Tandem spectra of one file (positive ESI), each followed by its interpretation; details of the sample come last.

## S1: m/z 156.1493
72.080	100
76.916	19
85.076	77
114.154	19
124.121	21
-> Ion C8H18N3+, likely [M+H]+ of C8H17N3; structure open. (p = 0.78). Retention 10.5 min. Collision energy 35.
Assigned peaks: m/z 72.080 C4H10N+ loss of C4H8N2; m/z 85.076 C4H9N2+ loss of C4H9N

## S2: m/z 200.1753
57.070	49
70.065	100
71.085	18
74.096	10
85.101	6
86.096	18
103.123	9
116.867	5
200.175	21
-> Ion C10H22N3O+, likely [M+H]+ of C10H21N3O; structure open. Likely class: Carboxylic acids and derivatives. (p = 0.89) The spectrum may be mixed. Retention 10.5 min. Collision energy 35.
Ranked candidates for C10H21N3O [M+H]+: N-(5-aminopentyl)pyrrolidine-2-carboxamide, NCCCCCNC(=O)C1CCCN1 (in silico): 0.20; not listed: 0.80
Assigned peaks: m/z 57.070 C4H9+ loss of C6H13N3O; m/z 70.065 C4H8N+ loss of C6H14N2O; m/z 71.085 C5H11+ loss of C5H11N3O; m/z 74.096 C4H12N+ loss of C6H10N2O; m/z 85.101 C6H13+ loss of C4H9N3O; m/z 86.096 C5H12N+ loss of C5H10N2O; m/z 103.123 C5H15N2+ loss of C5H7NO; m/z 200.175 C10H22N3O+ precursor

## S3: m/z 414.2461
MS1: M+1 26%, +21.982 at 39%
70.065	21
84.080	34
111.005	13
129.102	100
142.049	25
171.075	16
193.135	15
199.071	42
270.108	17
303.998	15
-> Unknown. Retention 10.4 min. Collision energy 35.

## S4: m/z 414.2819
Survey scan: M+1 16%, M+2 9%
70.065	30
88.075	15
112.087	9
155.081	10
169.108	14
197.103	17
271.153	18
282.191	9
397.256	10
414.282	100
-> Mass differences fit NH3 to 397.256. Retention 10.5 min. Collision energy 35.

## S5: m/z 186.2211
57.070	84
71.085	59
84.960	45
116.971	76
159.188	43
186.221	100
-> Ion formula C12H28N+; adduct and structure open. Retention 10.6 min. Collision energy 35.

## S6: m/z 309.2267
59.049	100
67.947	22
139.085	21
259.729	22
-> [M+H]+ of C15H32O6; best candidate, uncertain: PPG (5), CC(O)COC(C)COC(C)COC(C)COC(C)CO. (p = 0.59). Retention 10.6 min. Collision energy 35.
Ranked candidates for C15H32O6 [M+H]+: PPG (5), CC(O)COC(C)COC(C)COC(C)COC(C)CO: 0.59; not listed: 0.41
Assigned peaks: m/z 59.049 C3H7O+

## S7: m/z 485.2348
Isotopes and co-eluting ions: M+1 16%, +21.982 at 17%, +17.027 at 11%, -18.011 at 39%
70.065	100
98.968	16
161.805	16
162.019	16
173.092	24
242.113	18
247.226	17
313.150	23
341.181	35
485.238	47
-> Ion formula probably C20H33N6O8+. The call may need more than this one scan. (p = 0.62). Retention 10.4 min. Collision energy 35.
Assigned peaks: m/z 70.065 C4H8N+; m/z 173.092 C7H13N2O3+; m/z 242.113 C10H16N3O4+; m/z 341.181 C15H25N4O5+ loss of C5H8N2O3; m/z 485.238 C20H33N6O8+ precursor

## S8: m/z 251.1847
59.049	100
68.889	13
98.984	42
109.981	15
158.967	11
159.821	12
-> Ion formula probably C12H27O5+. (p = 0.51). Retention 10.6 min. Collision energy 35.
Ranked candidates for C12H26O5 [M+H]+: Tetrapropylene glycol, CC(O)COC(C)COC(C)COC(C)CO: 0.42; not listed: 0.58
Assigned peaks: m/z 59.049 C3H7O+ loss of C9H20O4

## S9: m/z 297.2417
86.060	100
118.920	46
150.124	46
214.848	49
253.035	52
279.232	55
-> Ion C18H33O3+, likely [M+H]+ of C18H32O3; structure open. Much of the strong signal is not assigned to this ion. Retention 10.6 min. Collision energy 35.

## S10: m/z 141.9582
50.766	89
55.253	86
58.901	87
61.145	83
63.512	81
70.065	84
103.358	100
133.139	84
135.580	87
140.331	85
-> Likely inorganic or metal-containing ion. A better scan would help confirm this. (p = 0.78). Retention 10.5 min. Collision energy 35.

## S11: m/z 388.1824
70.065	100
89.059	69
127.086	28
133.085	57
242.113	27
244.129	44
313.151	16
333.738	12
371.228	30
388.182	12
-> Unassigned. The spectrum may be mixed. Retention 10.5 min. Collision energy 35.

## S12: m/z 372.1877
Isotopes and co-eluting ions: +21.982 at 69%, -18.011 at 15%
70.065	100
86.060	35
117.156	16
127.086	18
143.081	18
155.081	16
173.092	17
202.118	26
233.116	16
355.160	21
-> Mass differences fit NH3 to 355.160. Retention 10.4 min. Collision energy 35.

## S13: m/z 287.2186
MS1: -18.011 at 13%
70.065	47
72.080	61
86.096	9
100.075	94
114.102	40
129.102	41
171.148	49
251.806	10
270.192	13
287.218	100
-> Ion C12H27N6O2+, likely [M+H]+ of C12H26N6O2; structure open. Likely class: Carboxylic acids and derivatives. (p = 0.83). Retention 10.4 min. Collision energy 35.
Ranked candidates for C12H26N6O2 [M+H]+: CC(C)C(NC(=O)CN)C(=O)NCCCCN=C(N)N (in silico): 0.19; not listed: 0.81
Assigned peaks: m/z 70.065 C4H8N+; m/z 72.080 C4H10N+; m/z 86.096 C5H12N+; m/z 100.075 C5H10NO+ loss of C7H17N5O; m/z 114.102 C5H12N3+ loss of C7H15N3O2; m/z 129.102 C6H13N2O+ loss of C6H14N4O; m/z 171.148 C9H19N2O+ loss of C3H8N4O; m/z 270.192 C12H24N5O2+ loss of NH3; m/z 287.218 C12H27N6O2+ precursor

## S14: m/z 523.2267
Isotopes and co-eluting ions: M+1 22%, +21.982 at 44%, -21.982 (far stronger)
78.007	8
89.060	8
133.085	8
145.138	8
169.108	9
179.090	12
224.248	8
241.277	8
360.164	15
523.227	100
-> [M+Na]+ of C24H32N6O6; a weak lead is Arg-Tyr-Tyr, NC(N)=NCCCC(N)C(=O)NC(Cc1ccc(O)cc1)C(=O)NC(Cc1ccc(O)cc1)C(=O)O or something close to it. Likely class: Polypeptides. This ion alone may not settle the call. (p = 0.66). Retention 10.6 min. Collision energy 35.
Assigned peaks: m/z 169.108 C7H13N4O+; m/z 179.090 C6H12N4NaO+; m/z 360.164 C17H25N2NaO5+•; m/z 523.227 C24H32N6NaO6+ precursor

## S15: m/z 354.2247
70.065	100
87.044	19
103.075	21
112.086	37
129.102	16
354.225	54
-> Not annotated. Retention 10.5 min. Collision energy 35.

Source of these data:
Source: Homo sapiens
Instrument: Obitrap ID-X Tribrid
Sample metadata: material: tibial bone; time: 790 days post-mortem; clinical group: deceased body donor; decomposition stage: Skeletonised; method: HILIC, positive ESI, metabolomics
Title: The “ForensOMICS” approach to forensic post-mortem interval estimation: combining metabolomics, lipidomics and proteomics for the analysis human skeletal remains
